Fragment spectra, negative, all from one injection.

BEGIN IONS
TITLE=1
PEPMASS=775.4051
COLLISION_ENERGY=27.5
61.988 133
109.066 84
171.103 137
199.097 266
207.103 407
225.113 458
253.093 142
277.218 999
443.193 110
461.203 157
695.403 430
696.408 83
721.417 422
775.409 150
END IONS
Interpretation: Small ions: 171.103 C9H15O3-, 109.066 C7H9O-.

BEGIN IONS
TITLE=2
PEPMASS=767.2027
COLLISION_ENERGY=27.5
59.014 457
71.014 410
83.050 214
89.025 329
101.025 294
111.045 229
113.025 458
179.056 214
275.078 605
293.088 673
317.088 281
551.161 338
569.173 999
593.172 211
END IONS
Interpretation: Small ions: 113.025 C5H5O3-, 111.045 C6H7O2-, 101.025 C4H5O3-, 89.025 C3H5O3-, 83.050 C5H7O-, 71.014 C3H3O2-, 59.014 C2H3O2-.

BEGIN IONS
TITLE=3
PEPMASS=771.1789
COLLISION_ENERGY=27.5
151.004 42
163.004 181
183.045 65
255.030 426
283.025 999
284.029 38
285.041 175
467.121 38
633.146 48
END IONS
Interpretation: [M-H]- of C36H36O19; a weak lead is CC1OC(Oc2c(-c3ccc(O)c(O)c3)oc3cc(O)cc(O)c3c2=O)C(OC2OC(COC(=O)C=Cc3ccc(O)c(O)c3)C(O)C(O)C2O)C(O)C1O or something close to it.
Assigned peaks: 183.045 C12H7O2-; 285.041 C15H9O6-; 633.146 C29H29O16-

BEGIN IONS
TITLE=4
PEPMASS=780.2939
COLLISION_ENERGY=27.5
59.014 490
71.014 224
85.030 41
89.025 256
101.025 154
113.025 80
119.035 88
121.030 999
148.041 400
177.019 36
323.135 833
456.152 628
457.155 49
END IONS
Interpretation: Small ions: 119.035 C4H7O4-, 113.025 C5H5O3-, 101.025 C4H5O3-, 89.025 C3H5O3-, 71.014 C3H3O2-, 59.014 C2H3O2-.

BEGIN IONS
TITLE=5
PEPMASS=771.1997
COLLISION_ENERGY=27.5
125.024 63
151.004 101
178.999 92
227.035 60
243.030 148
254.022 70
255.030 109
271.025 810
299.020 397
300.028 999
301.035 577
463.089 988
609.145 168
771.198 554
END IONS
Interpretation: [M-H]- of C33H40O21; a weak lead is Quercetin 3-galactoside-7-neohesperidoside, CC1OC(OC2C(Oc3cc(O)c4c(=O)c(OC5OC(CO)C(O)C(O)C5O)c(-c5ccc(O)c(O)c5)oc4c3)OC(CO)C(O)C2O)C(O)C(O)C1O or something close to it. Class: Flavonoids.
Assigned peaks: 125.024 C6H5O3-; 227.035 C13H7O4-; 243.030 C13H7O5-; 300.028 C15H8O7-•; 301.035 C15H9O7-; 463.089 C21H19O12-; 609.145 C27H29O16-; 771.198 C33H39O21- precursor
Ranked candidates for C33H40O21 [M-H]-: CC1OC(Oc2c(-c3ccc(O)c(O)c3)oc3cc(OC4OC(CO)C(O)C(O)C4O)cc(O)c3c2=O)C(OC2OC(CO)C(O)C(O)C2O)C(O)C1O 20%; CC1OC(OC2C(Oc3c(-c4ccc(O)c(O)c4)oc4cc(OC5OC(CO)C(O)C(O)C5O)cc(O)c4c3=O)OC(CO)C(O)C2O)C(O)C(O)C1O 15%; Quercetin 3-galactoside-7-neohesperidoside, CC1OC(OC2C(Oc3cc(O)c4c(=O)c(OC5OC(CO)C(O)C(O)C5O)c(-c5ccc(O)c(O)c5)oc4c3)OC(CO)C(O)C2O)C(O)C(O)C1O 13%; quercetin 3-rutinoside-7-galactoside, CC1OC(OCC2OC(Oc3c(-c4ccc(O)c(O)c4)oc4cc(OC5OC(CO)C(O)C(O)C5O)cc(O)c4c3=O)C(O)C(O)C2O)C(O)C(O)C1O 12%; none of these 40%

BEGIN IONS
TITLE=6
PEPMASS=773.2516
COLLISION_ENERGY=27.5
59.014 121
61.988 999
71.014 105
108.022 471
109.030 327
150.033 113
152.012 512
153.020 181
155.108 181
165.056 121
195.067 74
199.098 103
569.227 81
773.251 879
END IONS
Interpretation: Ion formula probably C34H45O20-.
Assigned peaks: 59.014 C2H3O2-; 71.014 C3H3O2-; 108.022 C6H4O2-•; 109.030 C6H5O2-; 150.033 C8H6O3-•; 152.012 C7H4O4-•; 153.020 C7H5O4-; 155.108 C9H15O2-; 165.056 C9H9O3-; 195.067 C10H11O4-; 199.098 C10H15O4-; 569.227 C27H37O13-; 773.251 C34H45O20- precursor

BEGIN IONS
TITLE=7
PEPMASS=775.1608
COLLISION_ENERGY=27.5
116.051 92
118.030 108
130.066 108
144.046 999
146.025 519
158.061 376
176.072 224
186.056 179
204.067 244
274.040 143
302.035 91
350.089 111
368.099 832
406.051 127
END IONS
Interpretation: Small ions: 130.066 C9H8N-, 116.051 C8H6N-.

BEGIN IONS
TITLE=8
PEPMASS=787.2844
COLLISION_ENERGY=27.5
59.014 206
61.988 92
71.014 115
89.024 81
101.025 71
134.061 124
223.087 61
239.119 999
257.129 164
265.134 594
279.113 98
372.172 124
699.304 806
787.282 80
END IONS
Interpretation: Small ions: 101.025 C4H5O3-, 89.024 C3H5O3-, 71.014 C3H3O2-, 59.014 C2H3O2-.

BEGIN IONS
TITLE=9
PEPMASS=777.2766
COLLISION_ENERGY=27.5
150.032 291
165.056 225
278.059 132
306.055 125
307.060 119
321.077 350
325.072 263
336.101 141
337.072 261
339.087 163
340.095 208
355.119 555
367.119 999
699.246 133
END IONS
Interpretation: [M-H]- of C41H46O15; a weak lead is COc1cc(C(O)C(CO)Oc2ccc(C(O)C(CO)Oc3c(OC)cc(C4Oc5c(OC)cc(C=CC=O)cc5C4CO)cc3OC)cc2OC)ccc1O or something close to it. Class: 2-arylbenzofuran flavonoids.
Assigned peaks: 150.032 C8H6O3-•; 165.056 C9H9O3-; 278.059 C17H10O4-•; 306.055 C18H10O5-•; 321.077 C19H13O5-; 325.072 C18H13O6-; 336.101 C20H16O5-•; 337.072 C19H13O6-; 339.087 C19H15O6-; 340.095 C19H16O6-•; 355.119 C20H19O6-; 367.119 C21H19O6-; 699.246 C39H39O12-
Ranked candidates for C41H46O15 [M-H]-: COc1cc(C(O)C(CO)Oc2ccc(C(O)C(CO)Oc3c(OC)cc(C4Oc5c(OC)cc(C=CC=O)cc5C4CO)cc3OC)cc2OC)ccc1O 32%; none of these 68%

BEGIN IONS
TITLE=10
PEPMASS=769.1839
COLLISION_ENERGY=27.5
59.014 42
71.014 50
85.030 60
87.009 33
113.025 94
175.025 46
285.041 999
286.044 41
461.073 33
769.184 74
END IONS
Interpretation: [M-H]- of C33H38O21; a weak lead is CC1OC(OCC2OC(Oc3cc(O)c4c(=O)cc(-c5ccc(O)c(O)c5)oc4c3)C(OC3OC(C(=O)O)C(O)C(O)C3O)C(O)C2O)C(O)C(O)C1O or something close to it. Class: Flavonoids.
Assigned peaks: 59.014 C2H3O2-; 71.014 C3H3O2-; 85.030 C4H5O2-; 113.025 C5H5O3-; 175.025 C6H7O6-; 285.041 C15H9O6-; 769.184 C33H37O21- precursor

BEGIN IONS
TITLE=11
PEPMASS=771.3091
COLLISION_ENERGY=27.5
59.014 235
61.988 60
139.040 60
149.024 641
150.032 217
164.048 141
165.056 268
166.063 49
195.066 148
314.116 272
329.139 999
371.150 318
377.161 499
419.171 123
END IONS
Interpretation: Ion formula probably C36H51O18-.
Assigned peaks: 59.014 C2H3O2-; 139.040 C7H7O3-; 149.024 C8H5O3-; 150.032 C8H6O3-•; 164.048 C9H8O3-•; 165.056 C9H9O3-; 195.066 C10H11O4-; 314.116 C18H18O5-•; 329.139 C19H21O5-; 371.150 C21H23O6-; 377.161 C20H25O7-; 419.171 C22H27O8-

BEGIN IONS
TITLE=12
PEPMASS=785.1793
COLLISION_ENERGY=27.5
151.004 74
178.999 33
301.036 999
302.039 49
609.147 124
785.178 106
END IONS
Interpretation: [M-H]- of C33H38O22; a weak lead is Quercetin 3-glucuronide-7-rutinoside, CC1OC(OCC2OC(Oc3cc(O)c4c(=O)c(OC5OC(C(=O)O)C(O)C(O)C5O)c(-c5ccc(O)c(O)c5)oc4c3)C(O)C(O)C2O)C(O)C(O)C1O or something close to it. Class: Flavonoids.
Assigned peaks: 301.036 C15H9O7-; 609.147 C27H29O16-; 785.178 C33H37O22- precursor
Ranked candidates for C33H38O22 [M-H]-: Quercetin 3-glucuronide-7-rutinoside, CC1OC(OCC2OC(Oc3cc(O)c4c(=O)c(OC5OC(C(=O)O)C(O)C(O)C5O)c(-c5ccc(O)c(O)c5)oc4c3)C(O)C(O)C2O)C(O)C(O)C1O 25%; quercetin 3-rutinoside-7-glucuronide, CC1OC(OCC2OC(Oc3c(-c4ccc(O)c(O)c4)oc4cc(OC5OC(C(=O)O)C(O)C(O)C5O)cc(O)c4c3=O)C(O)C(O)C2O)C(O)C(O)C1O 12%; CC1OC(OCC2OC(Oc3c(-c4ccc(O)c(OC5OC(C(=O)O)C(O)C(O)C5O)c4)oc4cc(O)cc(O)c4c3=O)C(O)C(O)C2O)C(O)C(O)C1O 6%; none of these 57%

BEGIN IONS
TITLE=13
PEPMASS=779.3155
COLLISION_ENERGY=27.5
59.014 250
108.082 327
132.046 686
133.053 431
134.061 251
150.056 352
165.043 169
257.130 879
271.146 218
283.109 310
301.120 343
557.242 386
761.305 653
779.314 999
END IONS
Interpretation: Mass differences fit H2O to 761.305. Small ions: 108.082 C7H10N-, 59.014 C2H3O2-.

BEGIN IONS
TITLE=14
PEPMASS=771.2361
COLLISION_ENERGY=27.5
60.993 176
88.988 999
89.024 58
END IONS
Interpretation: Ion formula probably C34H43O20-.
Assigned peaks: 60.993 CHO3-; 88.988 C2HO4-; 89.024 C3H5O3-

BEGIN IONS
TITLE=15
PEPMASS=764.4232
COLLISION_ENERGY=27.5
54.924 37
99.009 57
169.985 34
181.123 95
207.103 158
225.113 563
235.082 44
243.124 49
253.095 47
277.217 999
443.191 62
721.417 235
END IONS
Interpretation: Mass differences fit HNCO to 721.417. Small ions: 99.009 C4H3O3-.

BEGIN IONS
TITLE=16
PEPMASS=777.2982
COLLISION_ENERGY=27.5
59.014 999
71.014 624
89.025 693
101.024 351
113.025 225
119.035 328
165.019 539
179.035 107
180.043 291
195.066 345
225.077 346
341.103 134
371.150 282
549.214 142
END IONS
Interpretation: Likely formula C38H50O17 ([M-H]-, ion C38H49O17-).
Assigned peaks: 59.014 C2H3O2-; 71.014 C3H3O2-; 89.025 C3H5O3-; 101.024 C4H5O3-; 113.025 C5H5O3-; 119.035 C4H7O4-; 165.019 C8H5O4-; 179.035 C9H7O4-; 180.043 C9H8O4-•; 195.066 C10H11O4-; 225.077 C11H13O5-; 341.103 C19H17O6-; 371.150 C21H23O6-; 549.214 C31H33O9-

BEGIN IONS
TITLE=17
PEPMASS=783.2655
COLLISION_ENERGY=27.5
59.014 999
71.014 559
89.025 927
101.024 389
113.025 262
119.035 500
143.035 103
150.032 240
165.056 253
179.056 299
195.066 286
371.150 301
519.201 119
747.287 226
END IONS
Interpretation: Small ions: 113.025 C5H5O3-, 101.024 C4H5O3-, 89.025 C3H5O3-, 71.014 C3H3O2-, 59.014 C2H3O2-.

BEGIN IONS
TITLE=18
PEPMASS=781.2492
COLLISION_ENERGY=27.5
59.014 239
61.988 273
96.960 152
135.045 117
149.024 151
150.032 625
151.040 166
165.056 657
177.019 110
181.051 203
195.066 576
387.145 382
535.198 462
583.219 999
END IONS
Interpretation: Small ions: 59.014 C2H3O2-.

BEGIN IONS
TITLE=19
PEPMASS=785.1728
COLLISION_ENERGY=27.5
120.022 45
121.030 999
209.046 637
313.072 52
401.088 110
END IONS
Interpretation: Tentatively O=C(O)c1ccc(C(=O)OCCOC(=O)c2ccc(C(=O)OCCOC(=O)c3ccc(C(=O)OCCOC(=O)c4ccc(C(=O)OCCO)cc4)cc3)cc2)cc1 (C40H34O17, [M-H]-).
Assigned peaks: 121.030 C7H5O2-; 209.046 C10H9O5-; 313.072 C17H13O6-; 401.088 C20H17O9-
Ranked candidates for C40H34O17 [M-H]-: O=C(O)c1ccc(C(=O)OCCOC(=O)c2ccc(C(=O)OCCOC(=O)c3ccc(C(=O)OCCOC(=O)c4ccc(C(=O)OCCO)cc4)cc3)cc2)cc1 67%; none of these 33%

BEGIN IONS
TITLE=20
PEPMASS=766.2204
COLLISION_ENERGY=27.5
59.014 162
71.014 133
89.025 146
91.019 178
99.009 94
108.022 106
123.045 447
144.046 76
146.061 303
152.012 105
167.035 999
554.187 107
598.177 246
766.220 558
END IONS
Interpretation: Small ions: 123.045 C7H7O2-, 99.009 C4H3O3-, 89.025 C3H5O3-, 71.014 C3H3O2-, 59.014 C2H3O2-.

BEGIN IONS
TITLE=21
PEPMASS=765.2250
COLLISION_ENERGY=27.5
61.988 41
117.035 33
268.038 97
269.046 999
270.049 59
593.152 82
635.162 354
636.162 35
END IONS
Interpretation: Likely formula C35H42O19 ([M-H]-, ion C35H41O19-).
Assigned peaks: 269.046 C15H9O5-; 593.152 C27H29O15-; 635.162 C29H31O16-

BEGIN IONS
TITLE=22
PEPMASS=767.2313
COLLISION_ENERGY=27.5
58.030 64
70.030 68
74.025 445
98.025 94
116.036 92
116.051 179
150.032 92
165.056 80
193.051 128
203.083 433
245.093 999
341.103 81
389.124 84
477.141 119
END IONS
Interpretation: Ion formula probably C37H39N2O16-.
Assigned peaks: 58.030 C2H4NO-; 70.030 C3H4NO-; 74.025 C2H4NO2-; 98.025 C4H4NO2-; 116.036 C4H6NO3-; 116.051 C8H6N-; 165.056 C9H9O3-; 193.051 C10H9O4-; 203.083 C11H11N2O2-; 245.093 C13H13N2O3-; 341.103 C19H17O6-; 389.124 C20H21O8-; 477.141 C23H25O11-

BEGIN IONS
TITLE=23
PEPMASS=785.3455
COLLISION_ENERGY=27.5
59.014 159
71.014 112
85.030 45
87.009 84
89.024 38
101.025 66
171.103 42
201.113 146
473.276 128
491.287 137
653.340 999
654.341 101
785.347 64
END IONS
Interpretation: Small ions: 101.025 C4H5O3-, 87.009 C3H3O3-, 71.014 C3H3O2-, 59.014 C2H3O2-.

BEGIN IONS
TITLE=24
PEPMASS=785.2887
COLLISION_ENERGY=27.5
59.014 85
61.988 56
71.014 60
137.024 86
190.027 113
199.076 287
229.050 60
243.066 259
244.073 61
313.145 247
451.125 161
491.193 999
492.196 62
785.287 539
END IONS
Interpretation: Ion formula probably C36H49O19-.
Assigned peaks: 59.014 C2H3O2-; 71.014 C3H3O2-; 137.024 C7H5O3-; 190.027 C10H6O4-•; 199.076 C13H11O2-; 243.066 C14H11O4-; 313.145 C19H21O4-; 451.125 C21H23O11-; 491.193 C25H31O10-; 785.287 C36H49O19- precursor

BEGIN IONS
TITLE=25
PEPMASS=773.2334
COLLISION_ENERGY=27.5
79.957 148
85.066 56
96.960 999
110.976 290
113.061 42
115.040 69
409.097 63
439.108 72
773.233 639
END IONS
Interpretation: Small ions: 115.040 C5H7O3-, 85.066 C5H9O-.

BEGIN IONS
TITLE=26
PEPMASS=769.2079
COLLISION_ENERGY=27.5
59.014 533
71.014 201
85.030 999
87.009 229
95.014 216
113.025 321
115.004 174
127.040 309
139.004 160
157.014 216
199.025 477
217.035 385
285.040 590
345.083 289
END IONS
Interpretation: Small ions: 127.040 C6H7O3-, 115.004 C4H3O4-, 113.025 C5H5O3-, 95.014 C5H3O2-, 87.009 C3H3O3-, 85.030 C4H5O2-, 71.014 C3H3O2-, 59.014 C2H3O2-.

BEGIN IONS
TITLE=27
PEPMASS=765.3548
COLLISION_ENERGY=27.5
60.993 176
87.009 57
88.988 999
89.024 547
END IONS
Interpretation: Small ions: 89.024 C3H5O3-, 87.009 C3H3O3-.

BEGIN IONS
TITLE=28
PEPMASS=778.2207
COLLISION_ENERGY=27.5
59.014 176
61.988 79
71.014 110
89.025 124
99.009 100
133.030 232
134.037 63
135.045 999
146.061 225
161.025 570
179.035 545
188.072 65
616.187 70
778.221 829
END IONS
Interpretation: Ion formula probably C35H40NO19-.
Assigned peaks: 59.014 C2H3O2-; 71.014 C3H3O2-; 89.025 C3H5O3-; 99.009 C4H3O3-; 133.030 C8H5O2-; 135.045 C8H7O2-; 146.061 C9H8NO-; 161.025 C9H5O3-; 179.035 C9H7O4-; 188.072 C11H10NO2-; 616.187 C26H34NO16-; 778.221 C35H40NO19- precursor

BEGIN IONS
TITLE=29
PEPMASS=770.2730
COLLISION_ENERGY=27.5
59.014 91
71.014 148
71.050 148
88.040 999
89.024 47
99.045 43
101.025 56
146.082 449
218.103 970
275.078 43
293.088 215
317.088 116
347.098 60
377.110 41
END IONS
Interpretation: Small ions: 146.082 C6H12NO3-, 101.025 C4H5O3-, 88.040 C3H6NO2-, 71.050 C4H7O-, 71.014 C3H3O2-, 59.014 C2H3O2-.

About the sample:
Species named by the depositors: Clematis chinensis
Instrument: Q Exactive
Data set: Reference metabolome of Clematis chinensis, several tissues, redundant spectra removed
